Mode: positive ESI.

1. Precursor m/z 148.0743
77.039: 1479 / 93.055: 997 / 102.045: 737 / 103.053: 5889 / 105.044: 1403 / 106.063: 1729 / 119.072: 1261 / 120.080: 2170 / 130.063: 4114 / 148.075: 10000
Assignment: Precursor loses H2O to 130.063, C2H2O to 106.063, CH3NO to 103.053. Small ions: 120.080 C8H10N+, 105.044 C6H5N2+, 103.053 C8H7+. Elutes at 209 s.

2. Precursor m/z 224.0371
120.080: 309 / 123.080: 898 / 147.013: 656 / 153.018: 370 / 164.015: 3167 <C8H6NOS+ (C2H4O2 lost)> / 165.023: 10000 <C8H7NOS+•> / 166.025: 551 / 166.086: 2756 / 179.004: 341 / 224.037: 7446 <precursor>
Assignment: Ion formula probably C10H10NO3S+. This spectrum alone may not be enough to confirm it. Elutes at 216 s.

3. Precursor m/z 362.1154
134.046: 898 / 149.070: 10000 <C8H9N2O+> / 150.054: 2172 <C8H8NO2+> / 180.034: 2094 <C8H8N2OS+•> / 180.064: 918 <C9H10NO3+> / 181.072: 1124 / 212.037: 7495 <C9H10NO3S+> / 213.039: 1140 / 327.120: 2922 / 360.101: 2386
Assignment: C17H20N3O4S+; most likely C17H19N3O4S as [M+H]+. No structure assigned. Elutes at 216 s.
Candidates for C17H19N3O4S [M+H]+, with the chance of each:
  14% 5-hydroxyomeprazole, COc1ccc2nc([S+]([O-])Cc3ncc(CO)c(OC)c3C)[nH]c2c1
  86% something else

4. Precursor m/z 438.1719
139.054: 2301 / 149.039: 2291 / 151.056: 1119 <C6H9F2O2+> / 167.049: 5166 <C9H8FO2+> / 175.057: 1080 / 222.090: 694 / 240.101: 1486 / 253.139: 875 / 420.162: 5273 / 438.170: 10000 <precursor>
Assignment: Ion formula probably C22H26F2NO6+. Elutes at 237 s.
Candidates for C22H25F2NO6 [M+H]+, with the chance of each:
  19% OC1CC(C(O)CNCC(O)C2CC(O)c3cc(F)ccc3O2)Oc2ccc(F)cc21
  12% Oc1cc2c(cc1F)OC(C(O)CNCC(O)C1CC(O)c3cc(F)ccc3O1)CC2
  9% Oc1ccc2c(c1F)CCC(C(O)CNCC(O)C1CC(O)c3cc(F)ccc3O1)O2
  60% something else

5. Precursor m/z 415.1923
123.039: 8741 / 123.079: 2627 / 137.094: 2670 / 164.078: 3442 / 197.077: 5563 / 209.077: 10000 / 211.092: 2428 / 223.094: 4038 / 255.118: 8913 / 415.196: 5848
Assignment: Unknown. Elutes at 256 s.

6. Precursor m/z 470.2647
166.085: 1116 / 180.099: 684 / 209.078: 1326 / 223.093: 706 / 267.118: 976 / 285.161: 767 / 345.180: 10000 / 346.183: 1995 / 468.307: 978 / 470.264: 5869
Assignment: Small ions: 166.085 C9H12NO2+. Elutes at 271 s.

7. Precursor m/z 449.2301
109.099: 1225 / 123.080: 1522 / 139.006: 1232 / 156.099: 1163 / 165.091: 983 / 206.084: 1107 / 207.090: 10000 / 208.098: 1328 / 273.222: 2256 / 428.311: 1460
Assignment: Unassigned. Elutes at 313 s.

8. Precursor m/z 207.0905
152.061: 4128 <C12H8+•> / 153.068: 3013 <C12H9+ (C2H2N2 lost)> / 165.069: 2769 <C13H9+ (CH2N2 lost)> / 179.071: 2761 <C13H9N+•> / 180.079: 8203 <C13H10N+ (HCN lost)> / 190.064: 7676 <C14H8N+ (NH3 lost)> / 191.069: 3372 / 192.068: 4363 <C13H8N2+•> / 205.075: 10000 / 207.089: 5825 <precursor>
Assignment: The ion is C14H11N2+. May be an in-source fragment. Elutes at 316 s.

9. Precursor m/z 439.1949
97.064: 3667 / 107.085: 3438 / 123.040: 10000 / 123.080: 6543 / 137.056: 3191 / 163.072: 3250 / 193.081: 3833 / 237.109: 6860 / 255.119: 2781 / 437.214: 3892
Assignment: Small ions: 107.085 C8H11+, 97.064 C6H9O+. Elutes at 596 s.

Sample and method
Species named by the depositors: Homo sapiens
Mass spectrometer: maXis
Extract: ethanol
Method: C18 RP-UHPLC, positive polarity, Bruker maXis Impact
Title: CIAO C18-LC-MS/MS Positive Polarity
